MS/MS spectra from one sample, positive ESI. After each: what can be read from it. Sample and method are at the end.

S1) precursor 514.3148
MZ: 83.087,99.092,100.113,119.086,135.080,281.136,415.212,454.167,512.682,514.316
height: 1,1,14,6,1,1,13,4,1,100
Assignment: Small ions: 119.086 C9H11+, 100.113 C6H14N+, 99.092 C5H11N2+. RT = 0.6 min

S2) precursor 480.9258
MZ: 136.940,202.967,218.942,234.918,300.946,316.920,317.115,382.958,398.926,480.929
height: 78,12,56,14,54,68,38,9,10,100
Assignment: Likely inorganic or metal-containing ion. RT = 0.5 min

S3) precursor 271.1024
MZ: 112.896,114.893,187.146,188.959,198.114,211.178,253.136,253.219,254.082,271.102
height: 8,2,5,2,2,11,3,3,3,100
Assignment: Not annotated. RT = 0.5 min

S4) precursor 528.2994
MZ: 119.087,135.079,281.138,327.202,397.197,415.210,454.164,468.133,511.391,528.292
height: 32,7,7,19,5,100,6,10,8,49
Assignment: Best ion formula, uncertain: C27H46NO7S+. This spectrum alone may not be enough to confirm it. RT = 0.7 min

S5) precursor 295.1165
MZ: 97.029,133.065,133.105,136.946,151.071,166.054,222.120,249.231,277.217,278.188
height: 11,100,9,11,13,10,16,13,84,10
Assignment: Precursor loses C6H10O5 to 133.065. Small ions: 97.029 C5H5O2+. RT = 0.8 min

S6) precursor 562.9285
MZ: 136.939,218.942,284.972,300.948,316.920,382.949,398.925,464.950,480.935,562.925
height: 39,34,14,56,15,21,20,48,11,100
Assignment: Likely inorganic or metal-containing ion. RT = 0.5 min

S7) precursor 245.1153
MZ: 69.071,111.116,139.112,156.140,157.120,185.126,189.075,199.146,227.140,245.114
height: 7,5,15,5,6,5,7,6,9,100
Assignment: Small ions: 111.116 C8H15+, 69.071 C5H9+. RT = 0.5 min

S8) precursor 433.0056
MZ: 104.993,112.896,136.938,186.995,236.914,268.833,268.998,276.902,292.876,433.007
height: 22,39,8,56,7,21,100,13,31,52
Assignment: Likely inorganic or metal-containing ion. RT = 0.4 min

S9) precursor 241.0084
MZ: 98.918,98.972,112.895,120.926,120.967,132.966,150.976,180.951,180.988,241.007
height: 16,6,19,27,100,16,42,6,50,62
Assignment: Likely inorganic or metal-containing ion. RT = 0.4 min

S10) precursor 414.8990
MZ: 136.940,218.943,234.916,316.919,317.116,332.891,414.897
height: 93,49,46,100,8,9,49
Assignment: Likely inorganic or metal-containing ion. RT = 0.4 min

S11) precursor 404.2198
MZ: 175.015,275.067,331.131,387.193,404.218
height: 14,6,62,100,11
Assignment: Likely metal adduct ion. RT = 0.8 min

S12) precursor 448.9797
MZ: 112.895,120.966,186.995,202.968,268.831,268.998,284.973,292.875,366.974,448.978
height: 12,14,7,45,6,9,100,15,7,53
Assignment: Likely inorganic or metal-containing ion. RT = 0.4 min

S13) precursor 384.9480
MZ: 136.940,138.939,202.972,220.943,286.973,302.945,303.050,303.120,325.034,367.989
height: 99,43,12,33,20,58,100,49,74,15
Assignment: Likely inorganic or metal-containing ion. A better scan would help confirm this. RT = 0.5 min

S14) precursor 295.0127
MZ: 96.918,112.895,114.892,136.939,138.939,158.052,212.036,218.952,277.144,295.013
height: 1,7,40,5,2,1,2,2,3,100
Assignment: Likely inorganic or metal-containing ion. RT = 0.5 min

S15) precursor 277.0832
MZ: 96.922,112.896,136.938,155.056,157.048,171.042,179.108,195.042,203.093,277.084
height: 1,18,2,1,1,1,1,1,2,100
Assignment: Best ion formula, uncertain: C13H18KO4+. This ion alone may not settle the call. RT = 0.5 min

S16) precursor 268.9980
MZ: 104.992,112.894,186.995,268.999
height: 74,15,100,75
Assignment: Probably not a sample metabolite as such: salt cluster ion, C6H9O6Na4+. RT = 0.5 min

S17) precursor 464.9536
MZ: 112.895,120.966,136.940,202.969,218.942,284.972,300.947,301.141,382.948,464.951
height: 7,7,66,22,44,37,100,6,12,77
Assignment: Likely inorganic or metal-containing ion. RT = 0.4 min

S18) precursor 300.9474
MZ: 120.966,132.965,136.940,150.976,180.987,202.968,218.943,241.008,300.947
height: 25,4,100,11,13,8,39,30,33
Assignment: Likely inorganic or metal-containing ion. RT = 0.4 min

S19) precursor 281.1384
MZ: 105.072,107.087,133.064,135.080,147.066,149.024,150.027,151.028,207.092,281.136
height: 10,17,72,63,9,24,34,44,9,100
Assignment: Composition C15H21O5+; not identified further. A better scan would help confirm this. RT = 0.8 min.
Peak formulas, by exact mass: 133.064 = C9H9O+ (loss of C6H12O4); 135.080 = C9H11O+ (loss of C6H10O4); 147.066 = C6H11O4+ (loss of C9H10O); 149.024 = C8H5O3+ (loss of C7H16O2); 281.136 = C15H21O5+ (precursor)

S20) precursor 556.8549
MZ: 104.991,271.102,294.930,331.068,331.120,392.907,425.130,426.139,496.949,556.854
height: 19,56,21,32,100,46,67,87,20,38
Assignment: Likely inorganic or metal-containing ion. A better scan would help confirm this. RT = 0.5 min

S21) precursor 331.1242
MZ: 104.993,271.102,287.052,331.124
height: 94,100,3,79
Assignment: Candidate ion formulas, none certain: C12H19N4O7+ (score 0.17, explains 69%). Precursor loses C2H4O2 to 271.102. RT = 0.5 min

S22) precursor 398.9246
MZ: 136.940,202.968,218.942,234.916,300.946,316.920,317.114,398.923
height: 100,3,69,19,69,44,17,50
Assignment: Likely inorganic or metal-containing ion. RT = 0.4 min

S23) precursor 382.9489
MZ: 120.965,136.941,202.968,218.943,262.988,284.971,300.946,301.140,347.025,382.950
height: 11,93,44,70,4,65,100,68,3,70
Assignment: Likely inorganic or metal-containing ion. RT = 0.5 min

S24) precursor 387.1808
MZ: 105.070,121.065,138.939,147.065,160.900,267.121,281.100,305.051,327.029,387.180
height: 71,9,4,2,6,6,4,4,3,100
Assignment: [M+H]+ of C22H26O6; best candidate, uncertain: Cc1ccc(C2OC3COC(c4ccc(C)cc4)OC3C(C(O)CO)O2)cc1. RT = 0.5 min.
Peak formulas, by exact mass: 105.070 = C8H9+; 121.065 = C8H9O+; 267.121 = C14H19O5+ (loss of C8H8O); 281.100 = C14H17O6+ (loss of C8H10); 387.180 = C22H27O6+ (precursor)
Possible structures for C22H26O6 [M+H]+ (probability): Cc1ccc(C2OC3COC(c4ccc(C)cc4)OC3C(C(O)CO)O2)cc1 (56%); Cc1ccccc1C1(C)OC2COC(c3ccccc3)OC2C(C(O)CO)O1 (4%); Cc1ccc(C2OCC(C3OC(c4ccc(C)cc4)OC3C(O)CO)O2)cc1 (4%); Cc1cccc(C2OC3COC(c4cccc(C)c4)OC3C(C(O)CO)O2)c1 (3%); not listed (33%)

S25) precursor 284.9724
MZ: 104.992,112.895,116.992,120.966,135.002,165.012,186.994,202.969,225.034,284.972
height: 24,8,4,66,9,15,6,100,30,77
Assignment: Likely inorganic or metal-containing ion. RT = 0.4 min

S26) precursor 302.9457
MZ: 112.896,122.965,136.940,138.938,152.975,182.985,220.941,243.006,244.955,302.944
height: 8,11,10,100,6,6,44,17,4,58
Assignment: Likely inorganic or metal-containing ion. RT = 0.4 min

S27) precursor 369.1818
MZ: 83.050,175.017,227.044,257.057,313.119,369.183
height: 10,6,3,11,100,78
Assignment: Best ion formula, uncertain: C21H25N2O4+. RT = 0.8 min.
Peak formulas, by exact mass: 83.050 = C5H7O+; 257.057 = C13H9N2O4+ (loss of C8H16); 313.119 = C17H17N2O4+ (loss of C4H8); 369.183 = C21H25N2O4+ (precursor)

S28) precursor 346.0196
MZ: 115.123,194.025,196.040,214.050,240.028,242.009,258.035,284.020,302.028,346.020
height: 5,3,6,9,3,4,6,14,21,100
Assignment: Likely metal adduct ion. RT = 0.5 min

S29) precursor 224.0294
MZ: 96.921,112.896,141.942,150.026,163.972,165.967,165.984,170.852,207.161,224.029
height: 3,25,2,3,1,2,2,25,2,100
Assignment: Likely inorganic or metal-containing ion. RT = 0.4 min

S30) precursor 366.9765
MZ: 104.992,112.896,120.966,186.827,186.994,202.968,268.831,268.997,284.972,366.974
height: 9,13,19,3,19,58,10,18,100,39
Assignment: Likely inorganic or metal-containing ion. RT = 0.4 min

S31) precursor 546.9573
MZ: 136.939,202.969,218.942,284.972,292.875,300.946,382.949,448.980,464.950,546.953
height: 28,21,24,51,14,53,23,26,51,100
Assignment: Likely inorganic or metal-containing ion. RT = 0.4 min

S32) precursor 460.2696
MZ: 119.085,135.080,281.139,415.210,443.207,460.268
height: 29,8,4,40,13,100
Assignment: Best ion formula, uncertain: C26H38NO6+. RT = 0.6 min.
Peak formulas, by exact mass: 119.085 = C9H11+; 135.080 = C9H11O+; 281.139 = C15H21O5+ (loss of C11H17NO); 415.210 = C24H31O6+ (loss of C2H7N); 460.268 = C26H38NO6+ (precursor)

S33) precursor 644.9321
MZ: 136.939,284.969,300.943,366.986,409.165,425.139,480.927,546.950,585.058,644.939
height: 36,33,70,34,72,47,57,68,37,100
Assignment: Likely inorganic or metal-containing ion. A better scan would help confirm this. RT = 0.5 min

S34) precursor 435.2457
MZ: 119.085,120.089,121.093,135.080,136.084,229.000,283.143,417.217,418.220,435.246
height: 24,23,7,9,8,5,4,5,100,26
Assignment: Candidate ion formulas, none certain: C18H35N4O8+ (score 0.33, explains 81%). Precursor loses NH3 to 418.220. Small ions: 119.085 C9H11+. RT = 0.7 min

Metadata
Species: Mus musculus
Study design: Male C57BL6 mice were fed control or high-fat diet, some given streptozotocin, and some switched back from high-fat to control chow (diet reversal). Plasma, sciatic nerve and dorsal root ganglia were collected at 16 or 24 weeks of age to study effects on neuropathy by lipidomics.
Sample metadata: strain: C57BL/6; time: 16 weeks of age; treatment: high-fat diet; material: plasma
Data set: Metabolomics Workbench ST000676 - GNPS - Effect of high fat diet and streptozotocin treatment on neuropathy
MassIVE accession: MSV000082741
